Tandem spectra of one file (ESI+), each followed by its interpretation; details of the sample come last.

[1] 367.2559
81.0704   30 C6H9+
93.0713   35
95.0497   31 C6H7O+
95.0859   35 C7H11+
99.0445   51 C5H7O2+
107.0858   35 C8H11+
142.0474   99 C4H9NNaO3+
226.2164   34 C14H28NO+
309.2508   50 C16H34N2NaO2+
367.2558   1000 precursor
Assignment: C18H36N2NaO4+; most likely C18H36N2O4 as [M+Na]+. No structure assigned. Observed at 4.2 min.
Possible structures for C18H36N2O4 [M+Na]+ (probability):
  CCCCCCCCCCCC(=O)NCCN(CCO)CC(=O)O: 0.45
  something else: 0.55

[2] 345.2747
226.2163   1000 C14H28NO+
227.2196   179
345.2744   101 precursor
Assignment: [M+H]+ of C18H36N2O4; probably CCCCCCCCCCCC(=O)NCCN(CCO)CC(=O)O or a near isomer. Likely class: Carboxylic acids and derivatives. Observed at 4.2 min.
Possible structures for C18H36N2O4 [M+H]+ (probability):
  CCCCCCCCCCCC(=O)NCCN(CCO)CC(=O)O: 0.70
  something else: 0.30

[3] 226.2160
95.0496   125 C6H7O+
95.0860   59 C7H11+
97.1016   44 C7H13+
107.0859   40 C8H11+
109.1015   116 C8H13+
123.0806   60
125.0962   79
151.1117   134
209.1534   72
226.2164   1000 precursor
Assignment: Ion formula probably C14H28NO+. This scan alone may not settle the call. Observed at 4.2 min.

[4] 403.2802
101.0601   43 C5H9O2+
111.0443   60 C6H7O2+
127.1118   55 C8H15O+
201.1484   42 C11H21O3+
203.0907   37
226.2163   1000 C14H28NO+
227.2196   180
270.2424   276 C16H32NO2+
271.2459   67
284.2216   127 C16H30NO3+
Assignment: Ion formula probably C20H39N2O6+. Observed at 4.2 min.
Possible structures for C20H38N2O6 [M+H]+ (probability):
  CCCCCCCCCCCC(=O)N(CCO)CCN(CC(=O)O)CC(=O)O: 0.28
  CCCCCCCCCCCC(=O)NCCN(CCOCC(=O)O)CC(=O)O: 0.10
  something else: 0.62

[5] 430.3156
107.0859   284 C8H11+
109.1015   240 C8H13+
125.0962   1000
127.1118   238 C8H15O+
133.1012   355 C10H13+
151.1117   299 C10H15O+
155.1066   234 C9H15O2+
359.2575   234 C23H35O3+
377.2686   618 C23H37O4+
395.2821   595
Assignment: C23H44NO6+; most likely C23H40O6 as [M+NH4]+. No structure assigned. Observed at 4.3 min.

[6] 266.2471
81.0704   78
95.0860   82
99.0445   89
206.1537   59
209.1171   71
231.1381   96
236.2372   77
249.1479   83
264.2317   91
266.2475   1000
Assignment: Ion formula probably C17H32NO+. Another ion of the same compound would help confirm this. Observed at 4.3 min.

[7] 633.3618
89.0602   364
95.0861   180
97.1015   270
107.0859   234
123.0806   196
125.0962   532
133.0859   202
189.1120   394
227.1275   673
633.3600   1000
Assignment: Low-mass fragments fit 107.0859 C8H11+, 97.1015 C7H13+, 95.0861 C7H11+, 89.0602 C4H9O2+. Possible markers: 89.0602 (polyethylene glycol unit). Observed at 4.3 min.

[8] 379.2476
81.0704   225 C6H9+
93.0703   308 C7H9+
95.0869   240
107.0858   300 C8H11+
121.1013   294 C9H13+
123.0806   251
125.0961   277
183.1379   312 C11H19O2+
209.1170   1000 C12H17O3+
379.2515   230 precursor
Assignment: C22H35O5+; most likely C22H34O5 as [M+H]+. No structure assigned. Observed at 4.3 min.

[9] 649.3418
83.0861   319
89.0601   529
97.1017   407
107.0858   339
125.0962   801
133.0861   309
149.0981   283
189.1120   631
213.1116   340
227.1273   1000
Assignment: Tentative formulas, best first: C31H53O14+ 0.60. The first would be C31H52O14 as [M+H]+. Under C31H53O14+: fragments: 227.1273 C12H19O4+, 213.1116 C11H17O4+, 189.1120 C9H17O4+, 133.0861 C6H13O3+, 107.0858 C8H11+, 97.1017 C7H13+, 89.0601 C4H9O2+, 83.0861 C6H11+. Observed at 4.3 min.

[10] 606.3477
97.1016   531 C7H13+
125.0962   848
139.0753   512 C8H11O2+
167.0703   273 C9H11O3+
189.1121   773 C9H17O4+
227.1274   1000 C12H19O4+
245.1378   438 C12H21O5+
369.2271   258 C20H33O6+
387.2379   266 C20H35O7+
415.2325   417 C21H35O8+
Assignment: Ion formula probably C29H52NO12+. Observed at 4.4 min.

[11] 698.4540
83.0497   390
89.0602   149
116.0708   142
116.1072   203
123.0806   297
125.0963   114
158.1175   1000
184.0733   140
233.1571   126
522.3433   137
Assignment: Low-mass fragments fit 116.1072 C6H14NO+, 116.0708 C5H10NO2+, 89.0602 C4H9O2+, 83.0497 C5H7O+. Observed at 4.4 min.

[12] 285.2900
86.0969   21
183.1742   23
240.2318   1000 C15H30NO+
241.2351   197
285.2896   598 precursor
Assignment: [M+H]+ of C17H36N2O; probably N-[3-(Dimethylamino)propyl]dodecanamide, CCCCCCCCCCCC(=O)NCCCN(C)C or a near isomer. Observed at 4.4 min.
Possible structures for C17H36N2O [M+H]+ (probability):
  N-[3-(Dimethylamino)propyl]dodecanamide, CCCCCCCCCCCC(=O)NCCCN(C)C: 0.90
  something else: 0.10

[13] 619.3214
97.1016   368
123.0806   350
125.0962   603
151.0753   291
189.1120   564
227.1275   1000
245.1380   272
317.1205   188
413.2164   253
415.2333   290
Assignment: Low-mass fragments fit 97.1016 C7H13+. Tentative formulas, best first: C32H47N2O10+ 0.10. Observed at 4.4 min.

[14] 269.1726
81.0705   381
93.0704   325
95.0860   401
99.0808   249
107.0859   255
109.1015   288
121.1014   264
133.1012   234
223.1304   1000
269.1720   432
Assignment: Neutral losses: C2H6O to 223.1304. Low-mass fragments fit 99.0808 C6H11O+. Observed at 4.5 min.

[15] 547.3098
83.0861   601 C6H11+
97.1016   597 C7H13+
111.0808   363 C7H11O+
125.0963   1000
143.0703   401 C7H11O3+
175.0965   570 C8H15O4+
189.1121   910 C9H17O4+
213.1120   469 C11H17O4+
227.1277   931 C12H19O4+
245.1381   465 C12H21O5+
Assignment: Ion formula probably C27H47O11+. Observed at 4.5 min.

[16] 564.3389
83.0861   404 C6H11+
97.1016   467 C7H13+
125.0963   835
175.0966   415 C8H15O4+
189.1121   800 C9H17O4+
213.1120   435 C11H17O4+
227.1276   1000 C12H19O4+
245.1379   579 C12H21O5+
511.2901   380 C27H43O9+
529.3008   413 C27H45O10+
Assignment: Ion formula probably C27H50NO11+. Observed at 4.5 min.

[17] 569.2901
95.0860   54 C7H11+
97.1016   59 C7H13+
107.0859   61 C8H11+
123.0805   55
125.0962   137
189.1121   61 C9H17O4+
227.1272   87 C12H19O4+
381.1879   115 C18H30NaO7+
395.2034   66 C19H32NaO7+
569.2921   1000 precursor
Assignment: Ion formula probably C27H46NaO11+. Another ion of the same compound would help confirm this. Observed at 4.5 min.

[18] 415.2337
93.0704   216 C7H9+
97.1017   695 C7H13+
107.0859   318 C8H11+
125.0963   1000
167.0703   213 C9H11O3+
189.1122   574 C9H17O4+
227.1276   392 C12H19O4+
317.2110   210 C20H29O3+
335.2215   692 C20H31O4+
415.2390   392
Assignment: Ion formula probably C21H35O8+. This scan alone may not settle the call. Observed at 4.5 min.

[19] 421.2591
81.0705   56 C6H9+
93.0704   54 C7H9+
95.0861   68 C7H11+
99.0444   47 C5H7O2+
107.0859   64 C8H11+
109.0651   47 C7H9O+
121.1014   49 C9H13+
125.0963   64
133.1012   57 C10H13+
421.2575   1000 precursor
Assignment: Ion formula probably C24H37O6+. This scan alone may not settle the call. Observed at 4.5 min.

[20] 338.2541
75.0447   267 C3H7O2+
81.0705   233 C6H9+
85.1017   173 C6H13+
95.0860   261 C7H11+
131.0704   224 C6H11O3+
155.1430   520 C10H19O+
229.1798   1000 C13H25O3+
230.1832   168
303.2165   914 C16H31O5+
304.2200   200
Assignment: [M+NH4]+ of C16H32O6; best candidate, uncertain: [3-(2,3-dihydroxypropoxy)-2-hydroxypropyl] decanoate, CCCCCCCCCC(=O)OCC(O)COCC(O)CO. Observed at 4.5 min.
Possible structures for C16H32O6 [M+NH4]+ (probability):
  [3-(2,3-dihydroxypropoxy)-2-hydroxypropyl] decanoate, CCCCCCCCCC(=O)OCC(O)COCC(O)CO: 0.53
  [2-(2,3-dihydroxypropoxy)-3-hydroxypropyl] decanoate, CCCCCCCCCC(=O)OCC(CO)OCC(O)CO: 0.04
  something else: 0.43

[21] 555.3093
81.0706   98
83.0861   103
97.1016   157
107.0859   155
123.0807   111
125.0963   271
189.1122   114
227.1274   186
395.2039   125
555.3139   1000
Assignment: Low-mass fragments fit 107.0859 C8H11+, 97.1016 C7H13+, 83.0861 C6H11+, 81.0706 C6H9+. Tentative formulas, best first: C28H47N2O7S+ 0.16. Observed at 4.5 min.

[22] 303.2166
75.0447   1000 C3H7O2+
81.0705   498 C6H9+
85.1017   439 C6H13+
95.0860   574 C7H11+
131.0704   427 C6H11O3+
137.1325   137 C10H17+
155.1430   874 C10H19O+
156.1463   111
229.1794   77 C13H25O3+
303.2166   229 precursor
Assignment: Ion formula probably C16H31O5+. Observed at 4.5 min.

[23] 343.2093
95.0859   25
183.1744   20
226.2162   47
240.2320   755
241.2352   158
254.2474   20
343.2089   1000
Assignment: Composition C16H32NaO6+; not identified further. Another ion of the same compound would help confirm this. Observed at 4.5 min.

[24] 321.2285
75.0447   428 C3H7O2+
81.0705   342 C6H9+
85.1017   273 C6H13+
95.0860   402 C7H11+
131.0704   272 C6H11O3+
137.1325   108 C10H17+
155.1430   647 C10H19O+
229.1797   1000 C13H25O3+
230.1830   181
303.2166   345 C16H31O5+
Assignment: Ion formula probably C16H33O6+. This scan alone may not settle the call. Observed at 4.6 min.
Possible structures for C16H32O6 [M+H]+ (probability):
  [3-(2,3-dihydroxypropoxy)-2-hydroxypropyl] decanoate, CCCCCCCCCC(=O)OCC(O)COCC(O)CO: 0.32
  [2-(2,3-dihydroxypropoxy)-3-hydroxypropyl] decanoate, CCCCCCCCCC(=O)OCC(CO)OCC(O)CO: 0.04
  something else: 0.64

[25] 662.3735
81.0705   214 C6H9+
89.0602   259 C4H9O2+
97.1016   296 C7H13+
107.0859   258 C8H11+
125.0962   580
149.0961   215 C10H13O+
189.1121   543 C9H17O4+
213.1119   285 C11H17O4+
227.1273   1000 C12H19O4+
439.2310   234 C23H35O8+
Assignment: Ion formula probably C32H56NO13+. Another ion of the same compound would help confirm this. Observed at 4.6 min.

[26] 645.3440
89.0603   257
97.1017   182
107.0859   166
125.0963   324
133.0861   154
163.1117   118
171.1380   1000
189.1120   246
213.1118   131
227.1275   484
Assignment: Low-mass fragments fit 133.0861 C6H13O3+, 107.0859 C8H11+, 97.1017 C7H13+, 89.0603 C4H9O2+. Possible markers: 133.0861 (polyethylene glycol unit), 89.0603 (polyethylene glycol unit). Tentative formulas, best first: C27H53N2O15+ 0.14. Observed at 4.6 min.

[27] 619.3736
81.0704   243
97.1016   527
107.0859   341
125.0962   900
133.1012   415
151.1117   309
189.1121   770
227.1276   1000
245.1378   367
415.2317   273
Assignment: Low-mass fragments fit 133.1012 C10H13+, 107.0859 C8H11+, 97.1016 C7H13+, 81.0704 C6H9+. Observed at 4.7 min.

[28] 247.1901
81.0705   625 C6H9+
85.1017   730 C6H13+
95.0860   761 C7H11+
124.0871   250
137.1324   184 C10H17+
155.1430   978 C10H19O+
156.1465   141
173.1535   199 C10H21O2+
229.1796   1000 C13H25O3+
230.1830   173
Assignment: A weak lead: MG 10:0, C13H26O4, [M+H]+. Observed at 4.7 min.

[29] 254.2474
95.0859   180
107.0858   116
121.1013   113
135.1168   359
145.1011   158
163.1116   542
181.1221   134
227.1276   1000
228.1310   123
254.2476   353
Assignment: Composition C16H32NO+; not identified further. Another ion of the same compound would help confirm this. Some main peaks are unassigned, so the spectrum may be mixed. Observed at 4.7 min.

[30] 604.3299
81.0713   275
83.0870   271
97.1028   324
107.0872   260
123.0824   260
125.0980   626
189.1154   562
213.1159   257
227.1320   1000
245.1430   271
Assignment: Unknown. Observed at 4.7 min.

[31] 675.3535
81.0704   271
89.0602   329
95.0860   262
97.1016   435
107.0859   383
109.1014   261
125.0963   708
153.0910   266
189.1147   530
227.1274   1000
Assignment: Low-mass fragments fit 109.1014 C8H13+, 107.0859 C8H11+, 97.1016 C7H13+, 95.0860 C7H11+, 89.0602 C4H9O2+, 81.0704 C6H9+. Possible markers: 89.0602 (polyethylene glycol unit). Tentative formulas, best first: C28H55N2O16+ 0.11. Observed at 4.7 min.

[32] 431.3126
97.1016   44 C7H13+
107.0858   36
125.0962   71
133.0648   41 C9H9O+
217.1432   93 C11H21O4+
254.2476   1000 C16H32NO+
255.2509   230
298.2737   383 C18H36NO2+
299.2769   97
312.2529   144 C18H34NO3+
Assignment: Tentatively CCCCCCCCCCCCCC(=O)N(CCO)CCN(CC(=O)O)CC(=O)O or a related isomer (C22H42N2O6, [M+H]+). This scan alone may not settle the call. Observed at 4.7 min.
Possible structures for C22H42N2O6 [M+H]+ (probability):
  CCCCCCCCCCCCCC(=O)N(CCO)CCN(CC(=O)O)CC(=O)O: 0.55
  something else: 0.45

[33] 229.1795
81.0704   315 C6H9+
85.1017   284 C6H13+
89.0602   121
95.0860   409 C7H11+
103.0757   94 C5H11O2+
109.1015   109 C8H13+
137.1324   66 C10H17+
155.1429   286 C10H19O+
173.1535   184 C10H21O2+
229.1796   1000 precursor
Assignment: Likely the lipid MG 10:0 (C13H26O4, [M+H-H2O]+). Observed at 4.7 min.

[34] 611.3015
125.0962   73
189.1120   46 C9H17O4+
197.0783   79 C8H14NaO4+
211.0940   176 C9H16NaO4+
213.1120   44 C11H17O4+
227.1274   96 C12H19O4+
423.1977   198 C20H32NaO8+
424.2015   47
437.2141   106 C21H34NaO8+
611.3024   1000 precursor
Assignment: Ion formula probably C29H48NaO12+. Observed at 4.8 min.

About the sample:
Source: Homo sapiens
Instrument: Q Exactive
Material: skin swab
Data set: Wide MS Course Group 5 Person 1 through 2
